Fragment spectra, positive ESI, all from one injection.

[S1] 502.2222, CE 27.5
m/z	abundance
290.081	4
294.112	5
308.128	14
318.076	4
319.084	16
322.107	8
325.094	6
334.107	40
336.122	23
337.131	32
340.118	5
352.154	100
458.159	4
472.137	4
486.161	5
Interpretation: Best ion formula, uncertain: C30H32NO6+.
Fragment ions: m/z 458.159 C27H24NO6+ (C3H8 lost); m/z 352.154 C21H22NO4+; m/z 340.118 C19H18NO5+; m/z 337.131 C20H19NO4+•; m/z 336.122 C20H18NO4+; m/z 334.107 C20H16NO4+; m/z 322.107 C19H16NO4+; m/z 319.084 C19H13NO4+•; m/z 318.076 C19H12NO4+; m/z 308.128 C19H18NO3+; m/z 294.112 C18H16NO3+

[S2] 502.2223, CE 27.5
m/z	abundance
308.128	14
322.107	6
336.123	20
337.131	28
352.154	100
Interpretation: Best ion formula, uncertain: C30H32NO6+.
Fragment ions: m/z 352.154 C21H22NO4+; m/z 337.131 C20H19NO4+•; m/z 336.123 C20H18NO4+; m/z 322.107 C19H16NO4+; m/z 308.128 C19H18NO3+

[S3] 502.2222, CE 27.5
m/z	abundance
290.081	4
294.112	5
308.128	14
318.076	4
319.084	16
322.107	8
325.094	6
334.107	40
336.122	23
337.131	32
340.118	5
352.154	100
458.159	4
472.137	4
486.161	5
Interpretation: Best ion formula, uncertain: C30H32NO6+.
Fragment ions: m/z 458.159 C27H24NO6+ (C3H8 lost); m/z 352.154 C21H22NO4+; m/z 340.118 C19H18NO5+; m/z 337.131 C20H19NO4+•; m/z 336.122 C20H18NO4+; m/z 334.107 C20H16NO4+; m/z 322.107 C19H16NO4+; m/z 319.084 C19H13NO4+•; m/z 318.076 C19H12NO4+; m/z 308.128 C19H18NO3+; m/z 294.112 C18H16NO3+

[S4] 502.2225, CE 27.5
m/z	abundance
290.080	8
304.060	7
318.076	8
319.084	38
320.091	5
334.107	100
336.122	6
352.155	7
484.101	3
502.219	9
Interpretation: Tentative formulas, best first: C30H32NO6+ (score 0.72, explains 87%). Assuming C30H32NO6+: fragments: 352.155 C21H22NO4+, 336.122 C20H18NO4+, 334.107 C20H16NO4+, 320.091 C19H14NO4+, 318.076 C19H12NO4+, 304.060 C18H10NO4+, 290.080 C18H12NO3+.

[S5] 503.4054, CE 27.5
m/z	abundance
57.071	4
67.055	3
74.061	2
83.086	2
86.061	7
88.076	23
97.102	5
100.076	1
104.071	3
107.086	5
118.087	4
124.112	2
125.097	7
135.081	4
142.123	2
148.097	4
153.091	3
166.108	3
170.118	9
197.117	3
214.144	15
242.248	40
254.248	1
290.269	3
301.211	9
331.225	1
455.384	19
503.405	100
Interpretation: Tentative formulas, best first: C27H55N2O6+ (score 0.42, explains 88%). Small ions: 170.118 C9H16NO2+, 166.108 C6H16NO4+, 148.097 C6H14NO3+, 135.081 C9H11O+, 125.097 C8H13O+, 118.087 C5H12NO2+, 107.086 C8H11+, 104.071 C4H10NO2+, 97.102 C7H13+, 88.076 C4H10NO+.

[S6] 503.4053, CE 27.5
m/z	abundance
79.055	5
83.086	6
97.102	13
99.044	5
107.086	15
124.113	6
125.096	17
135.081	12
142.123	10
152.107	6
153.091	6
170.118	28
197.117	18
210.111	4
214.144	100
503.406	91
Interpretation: Best ion formula, uncertain: C27H55N2O6+.
Fragment ions: m/z 503.406 C27H55N2O6+ precursor; m/z 214.144 C11H20NO3+; m/z 197.117 C11H17O3+; m/z 170.118 C9H16NO2+; m/z 153.091 C9H13O2+; m/z 152.107 C9H14NO+; m/z 142.123 C8H16NO+; m/z 135.081 C9H11O+; m/z 125.096 C8H13O+; m/z 124.113 C8H14N+; m/z 107.086 C8H11+; m/z 99.044 C5H7O2+; m/z 97.102 C7H13+; m/z 83.086 C6H11+; m/z 79.055 C6H7+

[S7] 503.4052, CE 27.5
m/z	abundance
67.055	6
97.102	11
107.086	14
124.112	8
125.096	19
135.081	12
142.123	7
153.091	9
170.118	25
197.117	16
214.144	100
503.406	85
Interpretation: Best ion formula, uncertain: C27H55N2O6+.
Fragment ions: m/z 503.406 C27H55N2O6+ precursor; m/z 214.144 C11H20NO3+; m/z 197.117 C11H17O3+; m/z 170.118 C9H16NO2+; m/z 153.091 C9H13O2+; m/z 142.123 C8H16NO+; m/z 135.081 C9H11O+; m/z 125.096 C8H13O+; m/z 124.112 C8H14N+; m/z 107.086 C8H11+; m/z 97.102 C7H13+; m/z 67.055 C5H7+

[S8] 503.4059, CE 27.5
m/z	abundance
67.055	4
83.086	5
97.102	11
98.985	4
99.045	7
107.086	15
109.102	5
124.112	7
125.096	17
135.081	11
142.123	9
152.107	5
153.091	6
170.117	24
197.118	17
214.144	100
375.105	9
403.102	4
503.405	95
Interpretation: Best ion formula, uncertain: C27H55N2O6+.
Fragment ions: m/z 503.405 C27H55N2O6+ precursor; m/z 214.144 C11H20NO3+; m/z 197.118 C11H17O3+; m/z 170.117 C9H16NO2+; m/z 153.091 C9H13O2+; m/z 152.107 C9H14NO+; m/z 142.123 C8H16NO+; m/z 135.081 C9H11O+; m/z 125.096 C8H13O+; m/z 124.112 C8H14N+; m/z 109.102 C8H13+; m/z 107.086 C8H11+; m/z 99.045 C5H7O2+; m/z 97.102 C7H13+; m/z 83.086 C6H11+; m/z 67.055 C5H7+

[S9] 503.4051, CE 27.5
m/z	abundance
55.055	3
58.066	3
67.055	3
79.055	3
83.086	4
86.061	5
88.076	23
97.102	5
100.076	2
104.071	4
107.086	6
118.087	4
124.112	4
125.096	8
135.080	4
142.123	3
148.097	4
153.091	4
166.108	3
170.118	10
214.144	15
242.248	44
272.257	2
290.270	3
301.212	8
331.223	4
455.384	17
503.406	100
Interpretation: Tentative formulas, best first: C27H55N2O6+ (score 0.48, explains 96%). Small ions: 170.118 C9H16NO2+, 148.097 C6H14NO3+, 142.123 C8H16NO+, 135.080 C9H11O+, 125.096 C8H13O+, 124.112 C8H14N+, 118.087 C5H12NO2+, 107.086 C8H11+, 104.071 C4H10NO2+, 100.076 C5H10NO+, 97.102 C7H13+, 88.076 C4H10NO+, 83.086 C6H11+, 79.055 C6H7+.

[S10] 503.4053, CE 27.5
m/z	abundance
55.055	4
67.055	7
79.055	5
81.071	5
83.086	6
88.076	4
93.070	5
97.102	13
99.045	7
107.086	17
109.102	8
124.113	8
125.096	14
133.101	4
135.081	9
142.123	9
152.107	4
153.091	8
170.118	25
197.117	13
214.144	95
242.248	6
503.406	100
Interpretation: Best ion formula, uncertain: C27H55N2O6+.
Fragment ions: m/z 503.406 C27H55N2O6+ precursor; m/z 242.248 C15H32NO+; m/z 214.144 C11H20NO3+; m/z 197.117 C11H17O3+; m/z 170.118 C9H16NO2+; m/z 153.091 C9H13O2+; m/z 152.107 C9H14NO+; m/z 142.123 C8H16NO+; m/z 135.081 C9H11O+; m/z 133.101 C10H13+; m/z 125.096 C8H13O+; m/z 124.113 C8H14N+; m/z 109.102 C8H13+; m/z 107.086 C8H11+; m/z 99.045 C5H7O2+; m/z 97.102 C7H13+; m/z 93.070 C7H9+; m/z 83.086 C6H11+; m/z 81.071 C6H9+; m/z 79.055 C6H7+; m/z 67.055 C5H7+; m/z 55.055 C4H7+

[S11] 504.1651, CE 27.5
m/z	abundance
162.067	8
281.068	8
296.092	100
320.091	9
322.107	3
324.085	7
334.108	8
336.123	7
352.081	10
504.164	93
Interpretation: Tentative formulas, best first: C28H26NO8+ (score 0.75, explains 90%). The first would be C28H25NO8 as [M+H]+. Assuming C28H26NO8+: peaks explained: 352.081 C19H14NO6+, 336.123 C20H18NO4+, 334.108 C20H16NO4+, 296.092 C17H14NO4+.

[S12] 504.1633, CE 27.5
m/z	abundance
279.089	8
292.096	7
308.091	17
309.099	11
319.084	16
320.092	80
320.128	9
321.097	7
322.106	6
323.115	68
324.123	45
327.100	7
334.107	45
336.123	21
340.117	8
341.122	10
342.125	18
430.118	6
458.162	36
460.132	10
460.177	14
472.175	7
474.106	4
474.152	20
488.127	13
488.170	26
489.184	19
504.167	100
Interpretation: Tentative formulas, best first: C26H27NNaO8+ (score 0.18, explains 78%). Mass differences fit CH2O to 474.152.

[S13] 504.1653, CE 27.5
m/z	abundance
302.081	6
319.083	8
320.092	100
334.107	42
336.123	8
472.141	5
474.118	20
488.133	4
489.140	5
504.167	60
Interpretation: Best ion formula, uncertain: C28H26NO8+.
Fragment ions: m/z 504.167 C28H26NO8+ precursor; m/z 474.118 C26H20NO8+ (C2H6 lost); m/z 472.141 C27H22NO7+ (CH4O lost); m/z 336.123 C20H18NO4+; m/z 334.107 C20H16NO4+; m/z 320.092 C19H14NO4+; m/z 319.083 C16H15O7+; m/z 302.081 C19H12NO3+

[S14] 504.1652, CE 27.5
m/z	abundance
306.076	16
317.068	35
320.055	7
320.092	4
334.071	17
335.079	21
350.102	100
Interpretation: Tentative formulas, best first: C28H26NO8+ (score 0.79, explains 100%). Assuming C28H26NO8+: fragment formulas: 350.102 C20H16NO5+, 334.071 C19H12NO5+, 320.092 C19H14NO4+, 320.055 C18H10NO5+, 306.076 C18H12NO4+.

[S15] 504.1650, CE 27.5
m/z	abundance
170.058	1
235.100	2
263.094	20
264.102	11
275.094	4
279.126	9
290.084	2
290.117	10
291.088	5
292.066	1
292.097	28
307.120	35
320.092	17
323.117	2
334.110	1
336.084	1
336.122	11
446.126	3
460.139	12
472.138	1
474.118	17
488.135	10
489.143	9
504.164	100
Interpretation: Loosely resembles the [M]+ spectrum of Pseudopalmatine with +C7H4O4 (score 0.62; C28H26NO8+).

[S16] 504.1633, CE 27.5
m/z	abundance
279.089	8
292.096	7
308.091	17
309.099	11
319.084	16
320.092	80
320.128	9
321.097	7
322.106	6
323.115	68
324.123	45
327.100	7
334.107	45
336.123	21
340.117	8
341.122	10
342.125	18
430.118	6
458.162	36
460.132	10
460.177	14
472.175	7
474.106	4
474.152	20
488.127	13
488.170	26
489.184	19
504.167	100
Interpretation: Tentative formulas, best first: C26H27NNaO8+ (score 0.18, explains 78%). Mass differences fit CH2O to 474.152.

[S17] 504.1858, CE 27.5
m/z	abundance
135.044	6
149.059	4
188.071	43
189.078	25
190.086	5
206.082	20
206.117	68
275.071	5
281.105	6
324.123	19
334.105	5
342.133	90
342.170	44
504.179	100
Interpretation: Tentative formulas, best first: C25H30NO10+ (score 0.90, explains 95%). Assuming C25H30NO10+: main product ions: 342.170 C20H24NO4+, 342.133 C19H20NO5+, 324.123 C19H18NO4+, 275.071 C18H11O3+, 206.117 C12H16NO2+, 206.082 C11H12NO3+, 190.086 C11H12NO2+, 188.071 C11H10NO2+, 135.044 C8H7O2+. Mass differences fit C6H10O5 to 342.133, C6H12O6 to 324.123.

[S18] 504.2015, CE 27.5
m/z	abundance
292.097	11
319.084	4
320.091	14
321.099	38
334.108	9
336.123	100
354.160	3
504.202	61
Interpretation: Tentative formulas, best first: C29H30NO7+ (score 0.85, explains 97%). The first would be C29H29NO7 as [M+H]+. Assuming C29H30NO7+: main product ions: 336.123 C20H18NO4+, 334.108 C20H16NO4+, 320.091 C19H14NO4+, 292.097 C18H14NO3+.

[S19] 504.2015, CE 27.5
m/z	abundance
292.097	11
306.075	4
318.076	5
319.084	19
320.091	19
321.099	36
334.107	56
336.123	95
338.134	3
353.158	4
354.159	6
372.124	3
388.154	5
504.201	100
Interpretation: Tentative formulas, best first: C21H34N3O9S+ (score 0.18, explains 100%).

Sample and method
Source given for the study: Coptis chinensis
Instrument: Q Exactive
Dataset: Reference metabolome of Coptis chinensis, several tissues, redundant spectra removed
